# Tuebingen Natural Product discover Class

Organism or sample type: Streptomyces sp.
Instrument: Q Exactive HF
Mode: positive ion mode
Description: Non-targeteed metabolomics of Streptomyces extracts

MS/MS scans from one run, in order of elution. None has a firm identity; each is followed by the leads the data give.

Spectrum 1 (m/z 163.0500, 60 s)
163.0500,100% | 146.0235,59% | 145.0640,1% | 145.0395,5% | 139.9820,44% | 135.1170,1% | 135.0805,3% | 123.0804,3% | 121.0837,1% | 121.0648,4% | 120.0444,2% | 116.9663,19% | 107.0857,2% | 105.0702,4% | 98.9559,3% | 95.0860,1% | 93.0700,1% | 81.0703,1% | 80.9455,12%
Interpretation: [M+H]+ of C8H6N2O2; best candidate, uncertain: Benzoyleneurea, Oc1nc(O)c2ccccc2n1.

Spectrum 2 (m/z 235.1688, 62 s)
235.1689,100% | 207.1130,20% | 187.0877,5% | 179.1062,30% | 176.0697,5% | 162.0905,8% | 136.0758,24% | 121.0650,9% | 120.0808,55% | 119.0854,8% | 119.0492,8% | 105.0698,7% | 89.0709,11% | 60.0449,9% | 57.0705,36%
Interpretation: Mass differences fit C4H8 to 179.1062. Fragments with one fitting formula: 121.0650 C8H9O+, 119.0854 C9H11+, 105.0698 C8H9+.

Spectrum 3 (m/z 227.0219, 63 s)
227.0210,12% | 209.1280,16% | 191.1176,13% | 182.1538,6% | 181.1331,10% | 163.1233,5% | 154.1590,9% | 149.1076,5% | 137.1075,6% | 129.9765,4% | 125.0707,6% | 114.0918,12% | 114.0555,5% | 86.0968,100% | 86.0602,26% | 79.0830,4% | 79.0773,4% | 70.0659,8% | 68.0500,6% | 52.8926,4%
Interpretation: Unassigned.

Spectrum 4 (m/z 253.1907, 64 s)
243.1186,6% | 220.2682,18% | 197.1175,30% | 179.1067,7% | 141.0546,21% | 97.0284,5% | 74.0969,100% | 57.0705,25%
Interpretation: Fragments with one fitting formula: 97.0284 C5H5O2+, 74.0969 C4H12N+.

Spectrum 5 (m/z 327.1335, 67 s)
327.1333,7% (precursor) | 299.1391,7% (C17H19N2O3+) | 254.1170,6% (C16H16NO2+) | 221.0922,11% (C11H13N2O3+) | 193.0972,3% | 146.0603,2% | 136.0757,100% (C8H10NO+) | 119.0491,4% | 114.0426,5% | 107.0494,36% (C7H7O+)
Interpretation: [M+H]+ of C18H18N2O4; probably O=C1NC(Cc2ccc(O)cc2)C(=O)NC1Cc1ccc(O)cc1 or a near isomer. Likely class: Carboxylic acids and derivatives.
Candidates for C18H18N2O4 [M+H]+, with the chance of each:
  O=C1NC(Cc2ccc(O)cc2)C(=O)NC1Cc1ccc(O)cc1 79%
  not listed 21%

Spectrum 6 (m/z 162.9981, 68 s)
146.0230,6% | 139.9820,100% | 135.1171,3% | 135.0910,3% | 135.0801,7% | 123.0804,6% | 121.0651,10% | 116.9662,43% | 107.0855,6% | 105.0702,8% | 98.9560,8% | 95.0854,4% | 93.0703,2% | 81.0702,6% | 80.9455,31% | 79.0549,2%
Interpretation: Reads as inorganic or metal-containing ion.

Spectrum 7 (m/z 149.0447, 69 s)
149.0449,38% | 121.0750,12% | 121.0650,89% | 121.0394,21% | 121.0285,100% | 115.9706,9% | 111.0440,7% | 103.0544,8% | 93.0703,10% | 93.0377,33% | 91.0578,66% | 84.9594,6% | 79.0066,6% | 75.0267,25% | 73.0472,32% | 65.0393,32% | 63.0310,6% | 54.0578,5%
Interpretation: Fragments with one fitting formula: 121.0394 C6H5N2O+, 111.0440 C6H7O2+.

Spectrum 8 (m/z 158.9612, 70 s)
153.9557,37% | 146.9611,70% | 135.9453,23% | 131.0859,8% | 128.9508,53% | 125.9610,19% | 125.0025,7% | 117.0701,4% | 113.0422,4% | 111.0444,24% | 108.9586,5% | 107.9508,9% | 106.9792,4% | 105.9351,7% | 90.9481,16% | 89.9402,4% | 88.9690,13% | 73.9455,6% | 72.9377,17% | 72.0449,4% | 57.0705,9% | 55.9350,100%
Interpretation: Reads as inorganic or metal-containing ion.

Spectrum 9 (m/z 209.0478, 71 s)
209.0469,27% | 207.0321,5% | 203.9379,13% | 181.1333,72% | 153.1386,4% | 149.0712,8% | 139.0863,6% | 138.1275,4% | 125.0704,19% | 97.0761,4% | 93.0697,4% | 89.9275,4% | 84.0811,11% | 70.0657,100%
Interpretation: Reads as inorganic or metal-containing ion. A better scan would help confirm this.

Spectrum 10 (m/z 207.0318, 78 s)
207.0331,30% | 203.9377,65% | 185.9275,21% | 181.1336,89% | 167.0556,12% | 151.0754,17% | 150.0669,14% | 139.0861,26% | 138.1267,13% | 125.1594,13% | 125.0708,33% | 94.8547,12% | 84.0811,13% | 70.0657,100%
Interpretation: Unknown.

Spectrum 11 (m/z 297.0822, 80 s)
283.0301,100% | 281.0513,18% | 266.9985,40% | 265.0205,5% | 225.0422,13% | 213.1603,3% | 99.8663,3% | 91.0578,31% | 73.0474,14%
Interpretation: Reads as iron adduct ion (FeC10H25O4S+).

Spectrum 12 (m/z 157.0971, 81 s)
157.0970,23% (precursor) | 144.9659,4% | 142.0259,7% | 142.0084,6% | 133.9509,2% | 129.1022,76% (C6H13N2O+) | 126.9551,2% | 125.0026,16% | 115.0866,4% | 112.1123,3% | 106.9921,4% | 97.0078,4% | 86.0968,100% (C5H12N+) | 73.0402,12% (C2H5N2O+) | 69.0705,6% (C5H9+) | 61.0402,3% | 53.9396,4%
Interpretation: Ion C7H13N2O2+, likely [M+H]+ of C7H12N2O2; structure open.
Candidates, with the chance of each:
  5-isobutylhydantoin, CC(C)CC1NC(=O)NC1=O as [M+H]+ 13%
  5-butan-2-ylimidazolidine-2,4-dione, CCC(C)C1NC(=O)NC1=O as [M+H]+ 5%
  CC(C)CC(NC(N)=O)C(=O)O as [M+H-H2O]+ 4%
  not listed 78%

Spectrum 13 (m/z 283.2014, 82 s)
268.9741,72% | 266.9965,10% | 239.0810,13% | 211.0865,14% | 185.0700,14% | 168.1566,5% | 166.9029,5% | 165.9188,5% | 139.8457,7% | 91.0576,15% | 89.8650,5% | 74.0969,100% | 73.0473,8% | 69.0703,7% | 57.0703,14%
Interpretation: Fragments with one fitting formula: 74.0969 C4H12N+, 69.0703 C5H9+, 57.0703 C4H9+.

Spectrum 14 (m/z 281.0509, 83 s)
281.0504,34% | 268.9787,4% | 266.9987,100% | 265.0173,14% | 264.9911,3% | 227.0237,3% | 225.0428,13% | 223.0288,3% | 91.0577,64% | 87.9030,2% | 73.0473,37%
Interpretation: Reads as siloxane background ion.

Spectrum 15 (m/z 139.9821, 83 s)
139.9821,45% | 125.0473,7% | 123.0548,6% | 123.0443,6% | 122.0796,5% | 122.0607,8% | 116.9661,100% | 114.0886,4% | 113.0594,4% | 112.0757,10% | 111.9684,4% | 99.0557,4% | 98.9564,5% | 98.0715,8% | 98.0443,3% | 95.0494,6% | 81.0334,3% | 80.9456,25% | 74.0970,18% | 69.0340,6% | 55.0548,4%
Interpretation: Reads as inorganic or metal-containing ion. A better scan would help confirm this.

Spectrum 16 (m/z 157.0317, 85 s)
157.0316,55% (precursor) | 142.0082,100% (C6H6O2S+•) | 129.1023,4% | 129.0369,8% (C6H9OS+) | 114.0134,2% | 113.0055,2% | 97.0110,7% (C5H5S+) | 96.0572,5% | 95.0495,6% (C6H7O+) | 86.0968,7% | 85.0650,2% | 69.0705,2% | 58.9956,5% (C2H3S+)
Interpretation: Ion C7H9O2S+, likely [M+H]+ of C7H8O2S; structure open.

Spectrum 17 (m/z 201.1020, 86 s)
201.1017,43% (precursor) | 173.1285,18% | 160.0759,16% (C10H10NO+) | 159.1140,4% | 159.0916,100% (C10H11N2+) | 155.1181,5% | 132.0802,11% (C9H10N+) | 130.0647,5% (C9H8N+) | 128.1065,4% | 126.0913,4% | 105.0699,5% (C8H9+) | 94.8953,2% | 87.0554,4% (C3H7N2O+) | 86.0969,35% | 60.0450,13% (C2H6NO+)
Interpretation: [M+H-H2O]+ of C12H14N2O2; best candidate, uncertain: N-Acetylserotonin, CC(=O)NCCc1c[nH]c2ccc(O)cc12.
Candidates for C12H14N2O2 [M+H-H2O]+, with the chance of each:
  N-Acetylserotonin, CC(=O)NCCc1c[nH]c2ccc(O)cc12 53%
  not listed 47%

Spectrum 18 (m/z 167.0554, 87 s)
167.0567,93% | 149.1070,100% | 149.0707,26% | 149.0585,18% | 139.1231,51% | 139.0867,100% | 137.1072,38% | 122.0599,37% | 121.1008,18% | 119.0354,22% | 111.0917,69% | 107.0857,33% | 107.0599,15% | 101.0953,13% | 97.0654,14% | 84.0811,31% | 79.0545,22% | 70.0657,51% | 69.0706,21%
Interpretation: Fragments with one fitting formula: 119.0354 C5H3N4+.

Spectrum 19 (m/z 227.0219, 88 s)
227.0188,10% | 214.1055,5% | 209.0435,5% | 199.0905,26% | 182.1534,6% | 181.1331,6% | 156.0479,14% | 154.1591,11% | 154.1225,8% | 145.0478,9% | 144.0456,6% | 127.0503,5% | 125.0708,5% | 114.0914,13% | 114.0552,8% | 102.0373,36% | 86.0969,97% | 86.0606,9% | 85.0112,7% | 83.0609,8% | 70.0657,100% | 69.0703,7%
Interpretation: Fragments with one fitting formula: 127.0503 C5H7N2O2+, 69.0703 C5H9+.

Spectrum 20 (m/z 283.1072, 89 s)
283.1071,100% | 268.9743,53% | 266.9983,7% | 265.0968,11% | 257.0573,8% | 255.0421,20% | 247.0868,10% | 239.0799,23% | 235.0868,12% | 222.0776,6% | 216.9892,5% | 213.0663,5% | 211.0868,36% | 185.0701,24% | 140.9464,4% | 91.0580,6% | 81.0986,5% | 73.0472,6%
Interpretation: Ion formula probably C16H15N2O3+. This ion alone may not settle the call.

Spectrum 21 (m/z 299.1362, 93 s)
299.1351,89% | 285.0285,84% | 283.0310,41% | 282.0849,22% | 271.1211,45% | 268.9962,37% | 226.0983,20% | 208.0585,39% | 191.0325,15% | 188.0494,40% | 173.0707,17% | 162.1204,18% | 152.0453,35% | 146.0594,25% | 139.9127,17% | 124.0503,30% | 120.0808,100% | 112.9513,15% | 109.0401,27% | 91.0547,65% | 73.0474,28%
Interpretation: Composition C15H20N2NaO3+; not identified further. This ion alone may not settle the call.

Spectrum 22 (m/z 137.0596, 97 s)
137.0596,100% (precursor) | 121.0654,1% | 120.0528,1% | 119.0685,2% | 109.0649,1% (C7H9O+) | 105.0337,7% (C7H5O+) | 95.0858,5% | 95.0493,5% (C6H7O+) | 93.0702,5% (C7H9+) | 92.0579,3% | 91.0546,11% (C7H7+) | 81.0703,4% (C6H9+) | 79.8706,1% | 69.0305,1% | 67.0548,2% (C5H7+) | 53.0392,2% (C4H5+)
Interpretation: [M+H]+ of C8H8O2; best candidate, uncertain: Methyl benzoate, COC(=O)c1ccccc1. Likely class: Benzene and substituted derivatives.
Candidates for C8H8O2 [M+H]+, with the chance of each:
  Methyl benzoate, COC(=O)c1ccccc1 63%
  not listed 37%
